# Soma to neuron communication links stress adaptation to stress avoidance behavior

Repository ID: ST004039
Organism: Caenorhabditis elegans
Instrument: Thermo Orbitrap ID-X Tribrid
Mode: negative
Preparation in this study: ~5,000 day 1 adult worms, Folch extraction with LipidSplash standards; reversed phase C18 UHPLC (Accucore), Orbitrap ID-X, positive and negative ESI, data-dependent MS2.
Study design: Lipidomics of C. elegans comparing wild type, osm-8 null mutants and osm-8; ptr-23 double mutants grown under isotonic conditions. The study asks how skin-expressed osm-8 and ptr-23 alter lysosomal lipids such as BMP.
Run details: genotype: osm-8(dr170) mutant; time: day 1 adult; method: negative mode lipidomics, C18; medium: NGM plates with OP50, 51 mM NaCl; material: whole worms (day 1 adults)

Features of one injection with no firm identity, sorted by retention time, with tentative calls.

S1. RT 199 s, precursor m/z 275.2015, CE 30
strong (>30%): 57.0349 [C3H5O-] 59.0140 [C2H3O2-] 87.0091 99.0459 [C5H7O2-] 143.0713 275.2022 [C18H27O2- precursor]
medium (5-30%): 101.0507
Assignment: C18H27O2-; most likely C18H28O2 as [M-H]-. No structure assigned. This scan alone may not settle the call. Confidence 0.72. The spectrum may be mixed.

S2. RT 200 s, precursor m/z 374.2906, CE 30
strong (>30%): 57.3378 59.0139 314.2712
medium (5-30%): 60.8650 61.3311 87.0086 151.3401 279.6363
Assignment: Ion formula C20H40NO5-; adduct and structure open. The spectrum may be mixed.

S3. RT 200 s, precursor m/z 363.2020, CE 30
strong (>30%): 59.0139 [C2H3O2-] 113.0615 [C6H9O2-]
medium (5-30%): 67.6301 84.6571 112.7527 150.7467 248.6681
Assignment: Ion formula C17H31O8-; adduct and structure open. Confidence 0.97. The spectrum may be mixed.
